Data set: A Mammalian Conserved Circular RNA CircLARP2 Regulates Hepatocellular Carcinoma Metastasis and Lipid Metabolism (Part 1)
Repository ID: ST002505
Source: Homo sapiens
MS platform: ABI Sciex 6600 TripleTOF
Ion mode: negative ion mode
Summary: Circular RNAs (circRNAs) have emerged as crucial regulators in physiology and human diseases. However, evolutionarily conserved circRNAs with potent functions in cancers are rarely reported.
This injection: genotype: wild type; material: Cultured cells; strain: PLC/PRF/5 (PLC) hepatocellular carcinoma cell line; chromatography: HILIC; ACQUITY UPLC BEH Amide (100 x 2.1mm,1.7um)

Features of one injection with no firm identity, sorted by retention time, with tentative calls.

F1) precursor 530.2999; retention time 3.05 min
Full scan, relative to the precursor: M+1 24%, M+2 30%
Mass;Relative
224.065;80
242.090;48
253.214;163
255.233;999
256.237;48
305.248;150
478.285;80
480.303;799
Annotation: Likely the lipid LPC 16:0 (C24H50NO7P, [M+Cl]-). Confidence 0.82.
Peak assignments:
- 255.233 C16H31O2-

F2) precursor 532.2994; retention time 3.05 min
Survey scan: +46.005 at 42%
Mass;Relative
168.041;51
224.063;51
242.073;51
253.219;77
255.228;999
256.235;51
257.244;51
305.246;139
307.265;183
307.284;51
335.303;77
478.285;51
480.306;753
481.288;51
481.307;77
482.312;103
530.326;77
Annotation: Composition C24H50ClNO7P-; not identified further. The selected precursor is its M+2 isotope peak.

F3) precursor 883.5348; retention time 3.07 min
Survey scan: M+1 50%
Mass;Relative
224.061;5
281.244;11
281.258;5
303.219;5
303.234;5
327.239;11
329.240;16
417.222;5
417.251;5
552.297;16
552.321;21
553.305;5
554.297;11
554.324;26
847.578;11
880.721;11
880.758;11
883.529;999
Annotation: Ion C47H80O13P-, likely [M-H]- of C47H81O13P; structure open. Confidence 0.71.
Peak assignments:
- 303.219 C16H31O5-
- 303.234 C20H31O2-
- 417.251 C21H37O8-
- 553.305 C29H45O10-
- 883.529 C47H80O13P- precursor

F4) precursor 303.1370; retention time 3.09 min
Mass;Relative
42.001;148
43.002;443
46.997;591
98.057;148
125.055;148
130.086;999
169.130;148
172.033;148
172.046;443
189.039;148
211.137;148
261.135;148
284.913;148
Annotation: Composition C13H23N2O4S-; not identified further. A better scan would help confirm this.

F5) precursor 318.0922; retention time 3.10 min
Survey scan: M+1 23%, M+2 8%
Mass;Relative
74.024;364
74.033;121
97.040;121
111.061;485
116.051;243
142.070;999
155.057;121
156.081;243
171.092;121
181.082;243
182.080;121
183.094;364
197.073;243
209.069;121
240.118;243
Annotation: Best ion formula, uncertain: C15H16N3O3S-. Confidence 0.51.
Peak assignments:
- 74.024 C2H4NO2-
- 97.040 C4H5N2O-
- 116.051 C8H6N-
- 142.070 C7H12NS-
- 156.081 C11H10N-
- 171.092 C11H11N2-
- 181.082 C9H13N2S-
- 183.094 C12H11N2-
- 197.073 C12H9N2O-
Possible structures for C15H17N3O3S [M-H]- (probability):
- 0.34 CNC(=CS)C(=O)NC(Cc1c[nH]c2ccccc12)C(=O)O
- 0.66 not listed

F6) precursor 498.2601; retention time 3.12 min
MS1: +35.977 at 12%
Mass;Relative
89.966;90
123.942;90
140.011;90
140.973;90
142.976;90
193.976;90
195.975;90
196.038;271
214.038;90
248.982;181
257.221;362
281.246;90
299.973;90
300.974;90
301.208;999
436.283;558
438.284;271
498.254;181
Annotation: Best ion formula, uncertain: C25H41NO7P-. A better scan would help confirm this.

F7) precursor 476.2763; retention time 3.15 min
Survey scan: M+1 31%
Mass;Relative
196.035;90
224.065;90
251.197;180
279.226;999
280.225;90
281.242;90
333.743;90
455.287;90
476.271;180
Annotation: Likely the lipid LPE 18:2 (C23H44NO7P, [M-H]-). Confidence 0.74.

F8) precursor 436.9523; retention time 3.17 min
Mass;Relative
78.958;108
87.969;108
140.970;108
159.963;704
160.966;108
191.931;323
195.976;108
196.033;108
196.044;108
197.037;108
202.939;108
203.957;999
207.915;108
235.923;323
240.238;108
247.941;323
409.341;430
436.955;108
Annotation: Reads as inorganic or metal-containing ion. Confidence 0.65. The spectrum may be mixed.

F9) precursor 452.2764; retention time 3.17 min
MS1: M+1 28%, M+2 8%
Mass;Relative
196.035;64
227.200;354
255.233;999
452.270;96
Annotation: Likely the lipid LPE 16:0 (C21H44NO7P, [M-H]-). A better scan would help confirm this. Confidence 0.72.
Peak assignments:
- 255.233 C16H31O2-

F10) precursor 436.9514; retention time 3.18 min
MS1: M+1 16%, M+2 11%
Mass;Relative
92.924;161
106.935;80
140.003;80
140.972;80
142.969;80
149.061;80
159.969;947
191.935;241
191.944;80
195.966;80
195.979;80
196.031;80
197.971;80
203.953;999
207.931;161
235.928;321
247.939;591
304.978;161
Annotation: Reads as inorganic or metal-containing ion. Confidence 0.65.

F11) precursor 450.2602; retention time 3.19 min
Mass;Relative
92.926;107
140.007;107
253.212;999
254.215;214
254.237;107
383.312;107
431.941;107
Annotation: Best ion formula, uncertain: C21H41NO7P-. A better scan would help confirm this.

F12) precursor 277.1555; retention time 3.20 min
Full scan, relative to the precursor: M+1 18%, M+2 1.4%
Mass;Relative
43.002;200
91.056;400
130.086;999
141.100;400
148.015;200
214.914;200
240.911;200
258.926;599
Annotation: Best ion formula, uncertain: C15H21N2O3-. A better scan would help confirm this. Some main peaks are unassigned, so the spectrum may be mixed.

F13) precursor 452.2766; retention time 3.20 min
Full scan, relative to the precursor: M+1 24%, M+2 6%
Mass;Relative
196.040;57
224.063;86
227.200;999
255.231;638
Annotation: Composition C21H43NO7P-; not identified further. A better scan would help confirm this.

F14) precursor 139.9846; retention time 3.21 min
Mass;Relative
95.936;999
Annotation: Best ion formula, uncertain: C2H6NO2S2-. Confidence 0.54.
Possible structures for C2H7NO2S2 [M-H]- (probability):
- 0.20 Thiotaurine, NCCS(=O)(O)=S
- 0.15 [hydroxysulfonothioyl(methyl)amino]methane, CN(C)S(=O)(O)=S
- 0.03 1-hydroxysulfonothioylethanamine, CC(N)S(=O)(O)=S
- 0.62 not listed

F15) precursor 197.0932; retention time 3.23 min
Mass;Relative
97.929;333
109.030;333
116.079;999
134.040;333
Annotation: Best ion formula, uncertain: C9H13N2O3-. Some main peaks are unassigned, so the spectrum may be mixed.

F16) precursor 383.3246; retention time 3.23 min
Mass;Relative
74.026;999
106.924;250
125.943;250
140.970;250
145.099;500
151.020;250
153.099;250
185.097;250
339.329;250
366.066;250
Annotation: Fragments with one fitting formula: 74.026 C2H4NO2-. Often a marker: 74.026 (glycinate); isomers are possible. Formula candidates: C22H43N2O3- (score 0.39, explains 56%). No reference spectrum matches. The spectrum may be mixed.

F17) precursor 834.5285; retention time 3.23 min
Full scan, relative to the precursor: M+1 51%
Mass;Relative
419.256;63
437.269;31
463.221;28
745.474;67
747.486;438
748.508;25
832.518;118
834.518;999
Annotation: Composition C46H77NO10P-; not identified further.

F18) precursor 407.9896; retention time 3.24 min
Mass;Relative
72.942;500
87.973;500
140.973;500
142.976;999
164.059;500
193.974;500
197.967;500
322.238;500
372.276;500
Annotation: Reads as inorganic or metal-containing ion. Confidence 0.65. The spectrum may be mixed.

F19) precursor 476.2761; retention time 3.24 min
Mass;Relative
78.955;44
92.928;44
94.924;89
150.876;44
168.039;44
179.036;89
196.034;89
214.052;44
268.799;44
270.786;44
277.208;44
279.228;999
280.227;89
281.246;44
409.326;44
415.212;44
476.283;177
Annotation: Composition C23H43NO7P-; not identified further.

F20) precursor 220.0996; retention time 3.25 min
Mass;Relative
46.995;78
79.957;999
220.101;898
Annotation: Formula candidates: C9H18NO3S- (score 0.32, explains 63%). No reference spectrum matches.

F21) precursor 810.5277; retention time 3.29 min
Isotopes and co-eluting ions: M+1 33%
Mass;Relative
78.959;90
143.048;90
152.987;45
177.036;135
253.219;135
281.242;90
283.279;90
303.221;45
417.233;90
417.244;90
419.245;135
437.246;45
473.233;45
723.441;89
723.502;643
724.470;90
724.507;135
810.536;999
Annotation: Best ion formula, uncertain: C44H77NO10P-.

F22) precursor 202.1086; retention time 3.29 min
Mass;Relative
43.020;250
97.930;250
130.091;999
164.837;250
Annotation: Composition C9H16NO4-; not identified further. A better scan would help confirm this. Some main peaks are unassigned, so the spectrum may be mixed.

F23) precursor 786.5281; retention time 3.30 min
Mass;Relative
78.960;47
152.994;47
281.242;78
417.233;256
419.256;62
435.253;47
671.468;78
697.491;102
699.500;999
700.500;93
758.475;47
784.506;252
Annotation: Ion C42H77NO10P-, likely [M-H]- of C42H78NO10P; structure open. Likely class: Glycerophospholipids. Confidence 0.84.
Peak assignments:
- 435.253 C21H40O7P-

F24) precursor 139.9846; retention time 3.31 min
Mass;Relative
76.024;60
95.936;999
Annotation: [M-H]- of C2H7NO2S2; best candidate, uncertain: [hydroxysulfonothioyl(methyl)amino]methane, CN(C)S(=O)(O)=S. Confidence 0.51.
Possible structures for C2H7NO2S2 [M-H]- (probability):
- 0.51 [hydroxysulfonothioyl(methyl)amino]methane, CN(C)S(=O)(O)=S
- 0.12 Thiotaurine, NCCS(=O)(O)=S
- 0.04 (hydroxysulfonothioylamino)ethane, CCNS(=O)(O)=S
- 0.33 not listed

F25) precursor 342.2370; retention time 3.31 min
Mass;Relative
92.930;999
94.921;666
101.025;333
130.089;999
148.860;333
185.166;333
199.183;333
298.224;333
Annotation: Best ion formula, uncertain: C17H32N3O4-. A better scan would help confirm this. Some main peaks are unassigned, so the spectrum may be mixed.
